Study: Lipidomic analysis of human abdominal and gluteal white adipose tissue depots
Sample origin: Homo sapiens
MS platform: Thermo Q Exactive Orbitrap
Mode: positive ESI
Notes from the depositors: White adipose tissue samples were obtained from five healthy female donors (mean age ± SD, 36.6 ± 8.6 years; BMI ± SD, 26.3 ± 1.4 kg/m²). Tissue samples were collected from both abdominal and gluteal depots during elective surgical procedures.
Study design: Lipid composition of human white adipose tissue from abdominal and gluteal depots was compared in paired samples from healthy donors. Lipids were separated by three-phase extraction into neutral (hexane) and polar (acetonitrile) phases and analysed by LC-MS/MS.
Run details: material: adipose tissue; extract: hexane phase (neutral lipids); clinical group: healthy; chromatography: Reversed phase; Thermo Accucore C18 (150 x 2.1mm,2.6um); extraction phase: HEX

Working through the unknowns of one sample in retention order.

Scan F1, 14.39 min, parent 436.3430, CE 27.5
(57.0708, 295) "C4H9+"; (58.0687, 36); (58.0702, 36);
(61.9278, 40); (71.0864, 300) "C5H11+"; (85.1019, 38);
(89.0603, 126); (96.9224, 134); (96.9625, 177);
(96.9659, 88); (149.0236, 999) "C8H5O3+"; (164.9207, 238);
(167.0343, 305) "C8H7O4+"; (189.8998, 35); (191.0706, 190) "C11H11O3+";
(199.0376, 35); (209.0810, 270) "C11H13O4+"; (222.8779, 39);
(229.2529, 48) "C15H33O+"; (232.9084, 279); (370.8365, 34);
(383.2558, 39)
Call: Tentatively Diisononyl phthalate, CC(C)CCCCCCOC(=O)c1ccccc1C(=O)OCCCCCCC(C)C or a related isomer (C26H42O4, [M+NH4]+). Likely class: Benzene and substituted derivatives. Confidence 0.56.
Ranked candidates for C26H42O4 [M+NH4]+: Diisononyl phthalate, CC(C)CCCCCCOC(=O)c1ccccc1C(=O)OCCCCCCC(C)C (0.34) | Dinonyl phthalate, CCCCCCCCCOC(=O)c1ccccc1C(=O)OCCCCCCCCC (0.06) | 2-(16-methylheptadecoxycarbonyl)benzoic acid, CC(C)CCCCCCCCCCCCCCCOC(=O)c1ccccc1C(=O)O (0.05) | Octyl decyl phthalate, CCCCCCCCCCOC(=O)c1ccccc1C(=O)OCCCCCCCC (0.04) | 2-octadecan-2-yloxycarbonylbenzoic acid, CCCCCCCCCCCCCCCCC(C)OC(=O)c1ccccc1C(=O)O (0.03) | not listed (0.48)

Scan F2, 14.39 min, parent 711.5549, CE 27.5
(57.0708, 47) "C4H9+"; (67.0551, 57) "C5H7+"; (71.0500, 37) "C4H7O+";
(71.0863, 76) "C5H11+"; (79.0594, 35); (81.0706, 103) "C6H9+";
(95.0862, 82) "C7H11+"; (96.9645, 72); (99.0811, 35) "C6H11O+";
(109.1019, 54) "C8H13+"; (123.1175, 46); (135.1174, 39);
(218.9207, 43); (226.9524, 41); (371.1623, 76);
(407.3157, 84) "C23H44NaO4+"; (409.3323, 78); (411.3490, 64) "C25H47O4+";
(429.2985, 105) "C25H42NaO4+"; (431.3168, 47); (433.3317, 115);
(455.3157, 80) "C27H44NaO4+"; (459.2501, 126); (573.4905, 53) "C37H65O4+ loss of C6H11NaO2";
(595.4742, 56) "C37H64NaO4+ loss of C6H12O2"; (601.5182, 75) "C37H70NaO4+ loss of C6H6O2"; (623.5027, 83) "C39H68NaO4+ loss of C4H8O2";
(711.5556, 999) "C43H76NaO6+ (precursor)"
Call: Composition C43H76NaO6+; not identified further. Likely class: Glycerolipids. A better scan would help confirm this. Confidence 0.96.

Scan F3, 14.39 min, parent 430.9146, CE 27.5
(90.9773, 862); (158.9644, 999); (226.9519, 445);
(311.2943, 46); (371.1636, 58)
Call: Likely salt cluster ion: C6H6O12Na7+. Confidence 0.84.

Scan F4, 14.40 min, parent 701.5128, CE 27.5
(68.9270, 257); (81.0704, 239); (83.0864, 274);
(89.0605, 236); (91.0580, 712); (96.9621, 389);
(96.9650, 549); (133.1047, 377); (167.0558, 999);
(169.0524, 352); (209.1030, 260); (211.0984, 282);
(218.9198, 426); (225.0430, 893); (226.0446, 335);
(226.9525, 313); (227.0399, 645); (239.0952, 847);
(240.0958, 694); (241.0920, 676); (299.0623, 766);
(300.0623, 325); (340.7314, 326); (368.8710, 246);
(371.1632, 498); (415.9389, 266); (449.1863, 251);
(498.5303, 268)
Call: Composition C41H74KO6+; not identified further. Another ion of the same compound would help confirm this. Some main peaks are unassigned, so the spectrum may be mixed.

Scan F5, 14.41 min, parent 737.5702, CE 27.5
(57.0707, 59) "C4H9+"; (67.0550, 55) "C5H7+"; (69.0707, 41) "C5H9+";
(71.0863, 49) "C5H11+"; (79.0549, 40) "C6H7+"; (81.0707, 122) "C6H9+";
(81.9521, 39); (83.0862, 45) "C6H11+"; (93.0704, 42) "C7H9+";
(95.0861, 77) "C7H11+"; (96.9636, 219); (97.1018, 50) "C7H13+";
(107.0860, 39) "C8H11+"; (109.1017, 52) "C8H13+"; (135.1172, 106);
(431.3144, 43) "C25H44NaO4+"; (433.3317, 51); (437.3643, 94) "C27H49O4+";
(455.3135, 64); (459.3456, 62) "C27H48NaO4+"; (509.3616, 61) "C31H50NaO4+";
(537.3891, 41); (545.4595, 57) "C35H61O4+ loss of C10H17NaO2"; (567.4404, 65) "C35H60NaO4+ loss of C10H18O2";
(599.5021, 38) "C37H68NaO4+ loss of C8H10O2"; (621.4875, 68) "C39H66NaO4+ loss of C6H12O2"; (627.5428, 46);
(737.5703, 999) "C45H78NaO6+ (precursor)"
Call: Ion formula probably C45H78NaO6+. Likely class: Glycerolipids. A better scan would help confirm this. Confidence 0.89.

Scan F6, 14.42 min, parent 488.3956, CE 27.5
(57.0708, 463) "C4H9+"; (67.0550, 49) "C5H7+"; (80.9486, 244);
(81.0706, 40); (89.0605, 71); (90.9773, 310);
(95.0862, 150) "C7H11+"; (96.9649, 61); (109.1018, 82) "C8H13+";
(127.1121, 603) "C8H15O+"; (133.0863, 42); (145.1227, 193) "C8H17O2+";
(158.9644, 209); (159.1021, 41) "C8H15O3+"; (164.9208, 46);
(205.1802, 59) "C11H25O3+"; (215.1279, 101) "C11H19O4+"; (216.9232, 240);
(226.9518, 191); (313.2738, 155); (327.2535, 999) "C19H35O4+ loss of C8H19NO2";
(453.3245, 43); (453.3583, 115) "C27H49O5+ loss of H2O + NH3"
Call: Ion formula probably C27H54NO6+.

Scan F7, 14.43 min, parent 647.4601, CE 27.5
(57.0708, 70) "C4H9+"; (71.9376, 9); (71.9399, 53);
(133.1016, 7) "C10H13+"; (147.1171, 51) "C11H15+"; (161.1327, 6);
(189.1641, 31) "C14H21+"; (235.0526, 5); (239.1200, 10);
(291.1149, 46) "C16H20O3P+"; (295.1825, 30); (329.1673, 10);
(347.1776, 120) "C20H28O3P+"; (385.2297, 30); (403.2402, 17) "C24H36O3P+";
(407.2351, 14); (423.2094, 10) "C26H32O3P+"; (441.2927, 177);
(479.2719, 6); (501.3504, 15) "C31H50O3P+ loss of C11H14"; (535.3345, 8) "C34H48O3P+ loss of C8H16";
(591.3973, 56) "C38H56O3P+ loss of C4H8"; (647.4602, 999) "C42H64O3P+ (precursor)"
Call: [M+H]+ of C42H63O3P; best candidate, uncertain: Irgafos 168, CC(C)(C)c1ccc(OP(Oc2ccc(C(C)(C)C)cc2C(C)(C)C)Oc2ccc(C(C)(C)C)cc2C(C)(C)C)c(C(C)(C)C)c1. Likely class: Benzene and substituted derivatives. Confidence 0.61.
Ranked candidates for C42H63O3P [M+H]+: Irgafos 168, CC(C)(C)c1ccc(OP(Oc2ccc(C(C)(C)C)cc2C(C)(C)C)Oc2ccc(C(C)(C)C)cc2C(C)(C)C)c(C(C)(C)C)c1 (0.61) | tris(3,5-ditert-butylphenyl) phosphite, CC(C)(C)c1cc(OP(Oc2cc(C(C)(C)C)cc(C(C)(C)C)c2)Oc2cc(C(C)(C)C)cc(C(C)(C)C)c2)cc(C(C)(C)C)c1 (0.07) | not listed (0.32)

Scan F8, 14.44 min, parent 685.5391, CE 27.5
(57.0708, 92) "C4H9+"; (67.0550, 61) "C5H7+"; (71.0500, 86) "C4H7O+";
(71.0863, 56) "C5H11+"; (81.0706, 90) "C6H9+"; (83.0862, 61) "C6H11+";
(85.1019, 43) "C6H13+"; (89.0604, 145); (91.0580, 73);
(95.0861, 142) "C7H11+"; (96.9636, 58); (107.0861, 53) "C8H11+";
(109.1016, 68) "C8H13+"; (121.1018, 47); (123.1173, 78);
(133.0863, 95); (135.1171, 153); (136.1204, 66);
(239.0960, 45); (359.0291, 85); (360.0288, 76);
(383.3166, 165); (405.2985, 101) "C23H42NaO4+"; (407.3164, 226);
(429.2985, 199) "C25H42NaO4+"; (575.5042, 212); (597.4861, 145) "C37H66NaO4+ loss of C4H8O2";
(685.5374, 999) "C41H74NaO6+ (precursor)"
Call: Ion formula probably C41H74NaO6+.
